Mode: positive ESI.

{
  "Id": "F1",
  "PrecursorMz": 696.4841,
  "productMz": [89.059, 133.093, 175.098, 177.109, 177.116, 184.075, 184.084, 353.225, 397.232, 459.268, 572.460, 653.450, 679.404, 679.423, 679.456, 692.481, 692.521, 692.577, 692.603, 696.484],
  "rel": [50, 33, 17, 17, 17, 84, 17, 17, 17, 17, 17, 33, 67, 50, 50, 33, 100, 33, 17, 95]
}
Mass differences fit NH3 to 679.456. Small ions: 89.059 C4H9O2+. Often a marker: 89.059 (polyethylene glycol unit); isomers are possible. No formula scored well. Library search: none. The spectrum may be mixed. RT 2.5 min.

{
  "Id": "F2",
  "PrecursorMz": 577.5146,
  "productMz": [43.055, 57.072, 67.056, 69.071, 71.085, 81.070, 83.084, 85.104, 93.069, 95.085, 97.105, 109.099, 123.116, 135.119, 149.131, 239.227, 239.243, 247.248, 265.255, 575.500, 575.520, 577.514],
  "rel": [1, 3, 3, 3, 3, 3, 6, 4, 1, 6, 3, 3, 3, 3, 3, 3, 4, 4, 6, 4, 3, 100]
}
Tentative composition C37H69O4+. RT 2.5 min.

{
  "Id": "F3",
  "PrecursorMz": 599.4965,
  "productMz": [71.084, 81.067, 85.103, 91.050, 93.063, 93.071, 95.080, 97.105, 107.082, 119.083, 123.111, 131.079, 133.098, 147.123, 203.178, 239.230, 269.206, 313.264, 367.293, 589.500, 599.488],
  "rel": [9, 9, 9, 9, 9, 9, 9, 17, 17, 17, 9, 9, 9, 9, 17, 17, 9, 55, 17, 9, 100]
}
Small ions: 147.123 C5H15N4O+, 93.071 C7H9+. No formula scored well. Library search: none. RT 2.4 min.

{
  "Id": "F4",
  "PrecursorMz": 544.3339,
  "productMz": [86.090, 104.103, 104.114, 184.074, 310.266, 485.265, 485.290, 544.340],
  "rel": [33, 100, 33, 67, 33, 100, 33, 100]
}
Tentative composition C28H51NO7P+. Likely class: Glycerophospholipids. A better scan would help confirm this. Estimated probability 0.86. RT 2.5 min.
Peaks: 485.265 C25H42O7P+ (C3H9N lost) | 544.340 precursor

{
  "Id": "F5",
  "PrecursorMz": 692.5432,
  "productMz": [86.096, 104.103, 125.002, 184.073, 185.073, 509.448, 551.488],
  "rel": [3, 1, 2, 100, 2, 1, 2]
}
Tentative composition C38H77NO7P+. The selected precursor is its M+2 isotope peak. Estimated probability 0.58. RT 2.5 min.

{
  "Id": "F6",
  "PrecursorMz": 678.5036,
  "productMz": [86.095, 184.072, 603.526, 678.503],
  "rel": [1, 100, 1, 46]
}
C36H73NO8P+; most likely C36H72NO8P as [M+H]+. No structure assigned. Likely class: Glycerophospholipids. Estimated probability 0.81. RT 2.5 min.
Peaks: 184.072 C5H15NO4P+ | 678.503 precursor

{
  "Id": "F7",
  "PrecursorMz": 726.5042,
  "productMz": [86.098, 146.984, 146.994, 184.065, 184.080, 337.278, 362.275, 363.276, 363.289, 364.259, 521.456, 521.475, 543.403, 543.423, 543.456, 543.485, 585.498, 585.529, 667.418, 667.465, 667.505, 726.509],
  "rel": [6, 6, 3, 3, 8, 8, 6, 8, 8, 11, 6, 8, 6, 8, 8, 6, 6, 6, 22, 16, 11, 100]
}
Composition C38H74NNaO8P+; not identified further. Likely class: Glycerophospholipids. Another ion of the same compound would help confirm this. Estimated probability 0.96. RT 2.5 min.
Peaks: 86.098 C5H12N+ | 146.984 C4H4O4P+ | 726.509 precursor

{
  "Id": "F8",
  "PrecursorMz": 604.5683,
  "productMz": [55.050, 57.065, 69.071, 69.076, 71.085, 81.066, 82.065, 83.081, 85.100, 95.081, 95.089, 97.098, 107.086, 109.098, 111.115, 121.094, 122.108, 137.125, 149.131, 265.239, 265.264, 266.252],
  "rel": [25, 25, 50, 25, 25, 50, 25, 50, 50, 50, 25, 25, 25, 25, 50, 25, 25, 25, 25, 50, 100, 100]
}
Small ions: 111.115 C8H15+, 107.086 C8H11+, 85.100 C6H13+, 82.065 C5H8N+, 71.085 C5H11+, 69.071 C5H9+. No formula scored well. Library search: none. RT 2.5 min.

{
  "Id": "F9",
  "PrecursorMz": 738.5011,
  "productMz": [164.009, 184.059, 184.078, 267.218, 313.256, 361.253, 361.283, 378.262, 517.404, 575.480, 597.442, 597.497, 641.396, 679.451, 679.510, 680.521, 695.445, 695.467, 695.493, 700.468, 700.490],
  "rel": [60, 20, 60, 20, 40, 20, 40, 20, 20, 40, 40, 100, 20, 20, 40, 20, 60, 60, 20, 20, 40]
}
Tentative composition C41H73NO8P+. A better scan would help confirm this. Estimated probability 0.70. RT 2.5 min.
Peaks: 164.009 C4H7NO4P+ | 184.059 C8H10NO4+ | 361.253 C26H33O+ | 378.262 C22H36NO4+ | 597.442 C38H62O3P+ (C3H11NO5 lost) | 597.497 C36H70O4P+ (C5H3NO4 lost) | 695.467 C39H68O8P+ (C2H5N lost) | 700.490 C38H71NO8P+ (C3H2 lost)

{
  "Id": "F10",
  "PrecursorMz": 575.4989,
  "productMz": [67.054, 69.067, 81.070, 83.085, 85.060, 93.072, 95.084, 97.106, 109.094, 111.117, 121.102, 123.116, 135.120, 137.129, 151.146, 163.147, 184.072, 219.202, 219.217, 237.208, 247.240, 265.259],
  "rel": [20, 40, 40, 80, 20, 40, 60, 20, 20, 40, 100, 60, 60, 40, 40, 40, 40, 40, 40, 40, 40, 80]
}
Small ions: 121.102 C9H13+, 111.117 C8H15+, 83.085 C6H11+, 81.070 C6H9+. No formula scored well. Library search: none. RT 2.5 min.

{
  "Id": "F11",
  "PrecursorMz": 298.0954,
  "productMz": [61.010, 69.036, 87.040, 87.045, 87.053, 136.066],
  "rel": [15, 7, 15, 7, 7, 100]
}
[M+H]+ of C11H15N5O3S; probably 5'-methylthioadenosine, CSCC1OC(n2cnc3c(N)ncnc32)C(O)C1O or a near isomer. Estimated probability 0.75. RT 2.5 min.
Possible structures for C11H15N5O3S [M+H]+ (probability): 0.44 5'-methylthioadenosine, CSCC1OC(n2cnc3c(N)ncnc32)C(O)C1O | 0.56 none of these
Peaks: 61.010 C2H5S+

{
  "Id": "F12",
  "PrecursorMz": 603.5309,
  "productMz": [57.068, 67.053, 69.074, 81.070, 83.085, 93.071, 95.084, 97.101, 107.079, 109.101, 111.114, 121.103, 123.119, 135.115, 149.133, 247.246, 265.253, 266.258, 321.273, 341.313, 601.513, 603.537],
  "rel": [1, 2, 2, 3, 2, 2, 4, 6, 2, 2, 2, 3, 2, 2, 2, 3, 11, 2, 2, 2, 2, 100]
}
Tentative composition C39H71O4+. Estimated probability 0.56. RT 2.5 min.
Peaks: 81.070 C6H9+ | 83.085 C6H11+ | 93.071 C7H9+ | 95.084 C7H11+ | 97.101 C7H13+ | 109.101 C8H13+ | 135.115 C10H15+ | 149.133 C11H17+ | 265.253 C18H33O+ | 603.537 precursor

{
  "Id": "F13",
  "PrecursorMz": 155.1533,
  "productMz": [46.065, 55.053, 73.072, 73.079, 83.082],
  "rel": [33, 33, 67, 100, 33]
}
C9H19N2+; most likely C9H18N2 as [M+H]+. No structure assigned. Some main peaks are unassigned, so the spectrum may be mixed. RT 2.5 min.

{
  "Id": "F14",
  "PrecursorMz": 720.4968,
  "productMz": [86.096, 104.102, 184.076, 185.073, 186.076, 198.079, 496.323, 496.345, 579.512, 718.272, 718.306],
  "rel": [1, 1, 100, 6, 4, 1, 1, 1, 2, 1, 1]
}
Formula candidates: C41H71NO7P+, score 0.11. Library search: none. RT 2.4 min.

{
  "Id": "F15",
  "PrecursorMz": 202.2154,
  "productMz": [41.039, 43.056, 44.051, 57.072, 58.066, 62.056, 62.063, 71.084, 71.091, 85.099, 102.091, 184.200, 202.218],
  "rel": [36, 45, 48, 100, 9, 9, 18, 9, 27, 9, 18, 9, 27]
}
Composition C12H28NO+; not identified further. A better scan would help confirm this. Some main peaks are unassigned, so the spectrum may be mixed. RT 2.5 min.

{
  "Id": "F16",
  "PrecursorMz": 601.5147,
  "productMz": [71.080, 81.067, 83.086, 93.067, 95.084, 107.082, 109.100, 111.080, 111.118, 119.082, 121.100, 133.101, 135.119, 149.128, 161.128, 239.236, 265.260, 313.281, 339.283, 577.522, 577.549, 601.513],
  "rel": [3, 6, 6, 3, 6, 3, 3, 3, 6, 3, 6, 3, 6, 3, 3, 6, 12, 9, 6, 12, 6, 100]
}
Small ions: 133.101 C10H13+, 83.086 C6H11+. No formula scored well. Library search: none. RT 2.5 min.

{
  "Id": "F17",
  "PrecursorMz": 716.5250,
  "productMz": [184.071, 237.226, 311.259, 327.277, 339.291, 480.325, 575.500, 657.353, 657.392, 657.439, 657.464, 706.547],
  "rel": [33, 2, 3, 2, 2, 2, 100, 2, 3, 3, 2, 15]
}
Composition C39H75NO8P+; not identified further. Likely class: Glycerophospholipids. A better scan would help confirm this. Estimated probability 0.93. RT 2.5 min.
Peaks: 575.500 C37H67O4+ (C2H8NO4P lost)

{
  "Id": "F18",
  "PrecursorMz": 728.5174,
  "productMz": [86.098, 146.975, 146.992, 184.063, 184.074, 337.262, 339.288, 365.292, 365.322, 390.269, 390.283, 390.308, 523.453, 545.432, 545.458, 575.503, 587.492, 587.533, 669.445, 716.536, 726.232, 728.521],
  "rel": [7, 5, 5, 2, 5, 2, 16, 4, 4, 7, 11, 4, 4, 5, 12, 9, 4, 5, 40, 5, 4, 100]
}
Tentative composition C40H75NO8P+. A better scan would help confirm this. Estimated probability 0.72. RT 2.5 min.
Peaks: 86.098 C5H12N+ | 339.288 C21H39O3+ | 365.322 C27H41+ | 575.503 C37H67O4+ (C3H8NO4P lost) | 669.445 C37H66O8P+ (C3H9N lost) | 728.521 precursor

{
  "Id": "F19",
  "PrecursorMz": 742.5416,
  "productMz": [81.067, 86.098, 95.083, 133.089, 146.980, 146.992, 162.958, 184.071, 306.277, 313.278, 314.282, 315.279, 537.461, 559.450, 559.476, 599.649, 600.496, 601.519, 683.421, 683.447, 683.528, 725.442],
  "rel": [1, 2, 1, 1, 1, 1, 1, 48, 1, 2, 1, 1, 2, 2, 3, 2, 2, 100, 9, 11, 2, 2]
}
Tentative composition C41H77NO8P+. Likely class: Glycerophospholipids. Estimated probability 0.83. RT 2.5 min.
Peaks: 601.519 C39H69O4+ (C2H8NO4P lost)

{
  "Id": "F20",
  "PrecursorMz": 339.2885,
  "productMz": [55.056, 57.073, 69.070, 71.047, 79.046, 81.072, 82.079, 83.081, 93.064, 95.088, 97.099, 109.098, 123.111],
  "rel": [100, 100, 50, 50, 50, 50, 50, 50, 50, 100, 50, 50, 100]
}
Composition C21H39O3+; not identified further. Some main peaks are unassigned, so the spectrum may be mixed. RT 2.5 min.

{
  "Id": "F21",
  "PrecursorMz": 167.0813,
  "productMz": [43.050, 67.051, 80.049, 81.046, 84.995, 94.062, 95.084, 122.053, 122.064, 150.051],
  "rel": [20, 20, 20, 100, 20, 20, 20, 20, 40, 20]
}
Tentative composition C8H11N2O2+. This spectrum alone may not be enough to confirm it. RT 2.5 min.

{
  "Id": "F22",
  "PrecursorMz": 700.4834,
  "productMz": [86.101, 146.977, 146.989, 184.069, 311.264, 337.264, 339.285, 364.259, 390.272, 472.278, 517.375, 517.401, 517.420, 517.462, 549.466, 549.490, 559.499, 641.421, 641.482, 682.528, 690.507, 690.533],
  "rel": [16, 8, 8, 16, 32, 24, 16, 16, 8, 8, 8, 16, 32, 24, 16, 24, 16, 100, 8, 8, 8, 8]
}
Tentative composition C36H72NNaO8P+. Likely class: Glycerophospholipids. Estimated probability 0.70. RT 2.5 min.
Peaks: 339.285 C19H40NaO3+ | 390.272 C18H42NNaO4P+ | 472.278 C22H44NNaO6P+ | 549.490 C35H65O4+ (CH7NNaO4P lost)

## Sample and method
Organism: Homo sapiens
MS platform: ABI Sciex 6600 TripleTOF
Run details: material: Cultured cells; strain: PLC/PRF/5 (PLC) hepatocellular carcinoma cell line; genotype: wild type; chromatography: HILIC; ACQUITY UPLC BEH Amide (100 x 2.1mm,1.7um)
Dataset: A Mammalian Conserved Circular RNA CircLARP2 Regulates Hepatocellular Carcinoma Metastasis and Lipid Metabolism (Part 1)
